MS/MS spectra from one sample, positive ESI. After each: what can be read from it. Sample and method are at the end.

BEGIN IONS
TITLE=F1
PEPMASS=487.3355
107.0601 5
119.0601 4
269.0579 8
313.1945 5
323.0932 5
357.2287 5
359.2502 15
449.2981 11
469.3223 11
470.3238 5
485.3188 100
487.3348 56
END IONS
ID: Losses from the precursor: H2O to 469.3223. Candidate ion formulas, none certain: C23H48N2NaO7+ 0.09; C29H47N2O2S+ 0.09. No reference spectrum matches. tR 5.9 min.

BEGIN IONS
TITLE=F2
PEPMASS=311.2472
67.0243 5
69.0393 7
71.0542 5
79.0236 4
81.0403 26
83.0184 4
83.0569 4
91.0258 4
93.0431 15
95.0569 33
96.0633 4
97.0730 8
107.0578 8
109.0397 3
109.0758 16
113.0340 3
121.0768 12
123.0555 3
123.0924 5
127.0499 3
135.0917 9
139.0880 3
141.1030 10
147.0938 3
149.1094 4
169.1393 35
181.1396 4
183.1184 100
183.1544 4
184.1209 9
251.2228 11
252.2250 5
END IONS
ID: Fragments with one fitting formula: 135.0917 C8H11N2+, 123.0924 C7H11N2+, 109.0758 C6H9N2+. No confident formula. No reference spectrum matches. tR 6.0 min.

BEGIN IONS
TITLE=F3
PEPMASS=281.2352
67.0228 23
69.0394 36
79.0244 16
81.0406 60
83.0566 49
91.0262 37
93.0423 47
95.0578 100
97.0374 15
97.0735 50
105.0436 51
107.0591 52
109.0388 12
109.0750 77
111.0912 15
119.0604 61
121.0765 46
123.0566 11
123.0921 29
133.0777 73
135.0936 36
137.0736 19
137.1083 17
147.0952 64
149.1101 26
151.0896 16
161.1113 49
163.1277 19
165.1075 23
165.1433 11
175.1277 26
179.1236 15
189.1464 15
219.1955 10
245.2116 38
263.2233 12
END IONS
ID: Losses from the precursor: H2O to 263.2233. Fragments with one fitting formula: 123.0921 C7H11N2+, 121.0765 C7H9N2+. No confident formula. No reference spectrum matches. tR 6.0 min.

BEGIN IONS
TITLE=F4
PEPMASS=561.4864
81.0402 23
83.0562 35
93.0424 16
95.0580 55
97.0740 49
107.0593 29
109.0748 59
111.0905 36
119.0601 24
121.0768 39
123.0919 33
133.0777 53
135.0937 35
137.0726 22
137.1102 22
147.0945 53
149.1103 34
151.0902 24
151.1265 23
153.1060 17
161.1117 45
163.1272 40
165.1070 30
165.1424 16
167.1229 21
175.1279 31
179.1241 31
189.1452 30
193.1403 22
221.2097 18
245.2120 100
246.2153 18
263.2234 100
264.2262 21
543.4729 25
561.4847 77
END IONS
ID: Losses from the precursor: H2O to 543.4729. Fragments with one fitting formula: 123.0919 C7H11N2+, 119.0601 C7H7N2+. No confident formula. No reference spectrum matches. tR 6.0 min.

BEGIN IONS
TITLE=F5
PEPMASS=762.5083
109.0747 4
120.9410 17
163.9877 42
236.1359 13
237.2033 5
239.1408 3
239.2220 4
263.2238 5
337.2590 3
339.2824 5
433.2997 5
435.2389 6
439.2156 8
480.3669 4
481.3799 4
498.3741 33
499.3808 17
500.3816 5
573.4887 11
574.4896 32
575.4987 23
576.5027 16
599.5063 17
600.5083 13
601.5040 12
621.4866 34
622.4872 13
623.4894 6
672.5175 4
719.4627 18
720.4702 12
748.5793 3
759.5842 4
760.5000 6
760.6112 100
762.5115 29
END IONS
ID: Losses from the precursor: C2H8NO4P to 621.4866. Ion formula probably C41H74NNaO8P+. This ion alone may not settle the call. tR 6.2 min.

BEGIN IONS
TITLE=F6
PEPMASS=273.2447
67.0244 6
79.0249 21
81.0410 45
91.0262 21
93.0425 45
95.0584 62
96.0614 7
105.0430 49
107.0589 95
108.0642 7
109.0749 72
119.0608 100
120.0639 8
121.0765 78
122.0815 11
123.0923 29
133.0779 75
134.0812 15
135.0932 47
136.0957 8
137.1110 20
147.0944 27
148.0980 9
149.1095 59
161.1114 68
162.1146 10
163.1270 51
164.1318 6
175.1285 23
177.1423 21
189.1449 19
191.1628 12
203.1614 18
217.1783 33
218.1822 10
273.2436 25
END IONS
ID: No confident formula. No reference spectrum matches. tR 6.3 min.

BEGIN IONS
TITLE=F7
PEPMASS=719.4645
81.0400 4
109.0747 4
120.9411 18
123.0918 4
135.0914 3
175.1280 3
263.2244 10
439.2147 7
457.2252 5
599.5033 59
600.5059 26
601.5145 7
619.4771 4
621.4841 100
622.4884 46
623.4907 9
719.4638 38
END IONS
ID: Losses from the precursor: H3PO4 to 621.4841. Peaks explained: 621.4841 C39H66NaO4+, 599.5033 C37H68NaO4+. A weak lead: PA 36:4, C39H69O8P, [M+Na]+. tR 6.3 min.

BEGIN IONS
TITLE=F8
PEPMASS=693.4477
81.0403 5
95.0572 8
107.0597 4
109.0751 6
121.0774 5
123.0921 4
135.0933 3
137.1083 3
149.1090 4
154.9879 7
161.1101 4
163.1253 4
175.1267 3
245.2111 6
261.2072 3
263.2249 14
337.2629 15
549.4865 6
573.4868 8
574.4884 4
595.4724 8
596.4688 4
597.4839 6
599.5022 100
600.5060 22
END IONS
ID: Assigned ions: 595.4724 C39H63O4+, 573.4868 C37H65O4+. Ion formula probably C39H66O8P+. Some main peaks are unassigned, so the spectrum may be mixed. tR 6.6 min.

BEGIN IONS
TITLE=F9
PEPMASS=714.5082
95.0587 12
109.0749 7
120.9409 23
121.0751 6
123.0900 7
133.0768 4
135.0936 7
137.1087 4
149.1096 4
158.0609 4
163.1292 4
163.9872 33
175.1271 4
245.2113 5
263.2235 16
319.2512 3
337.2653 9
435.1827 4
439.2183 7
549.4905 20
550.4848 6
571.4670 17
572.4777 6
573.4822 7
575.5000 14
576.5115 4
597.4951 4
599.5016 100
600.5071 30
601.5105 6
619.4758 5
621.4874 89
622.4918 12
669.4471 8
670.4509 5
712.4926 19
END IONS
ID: Probably PE 34:3, C39H72NO8P, as [M+H]+. A better scan would help confirm this. tR 6.7 min.

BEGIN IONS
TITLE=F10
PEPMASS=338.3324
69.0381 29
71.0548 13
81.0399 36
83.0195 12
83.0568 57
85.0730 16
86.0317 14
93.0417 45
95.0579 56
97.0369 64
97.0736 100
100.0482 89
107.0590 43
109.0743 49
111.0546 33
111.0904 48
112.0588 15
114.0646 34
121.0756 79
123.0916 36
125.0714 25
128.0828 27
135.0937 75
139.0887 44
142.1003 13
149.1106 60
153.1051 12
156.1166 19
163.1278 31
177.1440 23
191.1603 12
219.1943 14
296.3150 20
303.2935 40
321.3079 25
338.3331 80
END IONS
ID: Losses from the precursor: H2O + NH3 to 303.2935. Fragments with one fitting formula: 125.0714 C6H9N2O+, 123.0916 C7H11N2+, 121.0756 C7H9N2+, 111.0546 C5H7N2O+. No confident formula. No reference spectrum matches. tR 6.8 min.

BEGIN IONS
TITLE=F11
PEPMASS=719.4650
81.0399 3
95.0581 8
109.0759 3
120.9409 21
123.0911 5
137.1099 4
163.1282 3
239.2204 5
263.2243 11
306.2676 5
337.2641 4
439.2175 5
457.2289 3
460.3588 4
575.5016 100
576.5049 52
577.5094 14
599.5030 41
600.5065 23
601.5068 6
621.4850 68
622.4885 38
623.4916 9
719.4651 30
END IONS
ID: Losses from the precursor: H3PO4 to 621.4850. The ion is C39H69NaO8P+. A better scan would help confirm this. tR 6.8 min.

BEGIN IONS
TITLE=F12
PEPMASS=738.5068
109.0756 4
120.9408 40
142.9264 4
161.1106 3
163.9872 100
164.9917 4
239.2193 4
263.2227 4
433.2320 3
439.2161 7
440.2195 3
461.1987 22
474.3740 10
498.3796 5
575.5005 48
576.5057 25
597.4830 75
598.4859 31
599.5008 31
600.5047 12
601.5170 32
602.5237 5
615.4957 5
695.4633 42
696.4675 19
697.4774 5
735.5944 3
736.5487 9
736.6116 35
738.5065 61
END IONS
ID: Probably PE 34:2, C39H74NO8P, as [M+Na]+. This ion alone may not settle the call. tR 6.9 min.

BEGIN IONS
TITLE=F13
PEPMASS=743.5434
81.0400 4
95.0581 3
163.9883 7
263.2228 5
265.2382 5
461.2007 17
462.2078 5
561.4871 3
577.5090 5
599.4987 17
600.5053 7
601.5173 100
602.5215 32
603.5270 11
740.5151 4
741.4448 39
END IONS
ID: Ion formula probably C41H77NO8P+. The selected precursor is its M+1 isotope peak. tR 6.9 min.

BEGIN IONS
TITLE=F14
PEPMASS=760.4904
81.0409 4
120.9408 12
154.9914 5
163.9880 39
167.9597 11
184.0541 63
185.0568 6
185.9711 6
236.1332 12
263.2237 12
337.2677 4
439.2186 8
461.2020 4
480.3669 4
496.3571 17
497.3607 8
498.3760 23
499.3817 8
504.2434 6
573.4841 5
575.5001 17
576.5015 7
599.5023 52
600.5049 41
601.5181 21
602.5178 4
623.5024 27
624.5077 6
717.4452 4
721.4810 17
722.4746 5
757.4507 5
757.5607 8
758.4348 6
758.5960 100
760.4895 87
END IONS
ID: Ion formula probably C41H72NNaO8P+. This ion alone may not settle the call. tR 7.0 min.

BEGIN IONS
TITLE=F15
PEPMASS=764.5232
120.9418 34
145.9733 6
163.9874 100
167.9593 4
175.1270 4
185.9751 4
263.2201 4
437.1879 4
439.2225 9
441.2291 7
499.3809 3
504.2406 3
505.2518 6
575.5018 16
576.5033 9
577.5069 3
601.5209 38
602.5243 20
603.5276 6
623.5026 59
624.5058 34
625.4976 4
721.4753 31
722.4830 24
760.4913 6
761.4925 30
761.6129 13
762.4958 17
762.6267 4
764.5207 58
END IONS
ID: Losses from the precursor: C2H8NO4P to 623.5026. Ion formula probably C41H76NNaO8P+. This ion alone may not settle the call. tR 7.0 min.

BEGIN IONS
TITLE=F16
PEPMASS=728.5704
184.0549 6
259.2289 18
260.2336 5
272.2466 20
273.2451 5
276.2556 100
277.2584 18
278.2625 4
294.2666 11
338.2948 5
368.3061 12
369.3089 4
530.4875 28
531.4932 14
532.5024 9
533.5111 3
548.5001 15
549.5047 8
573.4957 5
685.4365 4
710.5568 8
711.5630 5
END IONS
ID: Ion formula probably C41H78NO9+. A better scan would help confirm this. tR 7.1 min.

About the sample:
Organism or sample type: Suillus umbonatus
MS platform: impact HD
Study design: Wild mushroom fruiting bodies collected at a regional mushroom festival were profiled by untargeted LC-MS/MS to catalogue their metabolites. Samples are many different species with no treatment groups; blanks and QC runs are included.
Run details: setting: wild collected, mushroom festival, rural; material: mushroom fruiting body tissue; extract: methanol
Project: Mount Pisgah Mushrooms 2019 Samples
Repository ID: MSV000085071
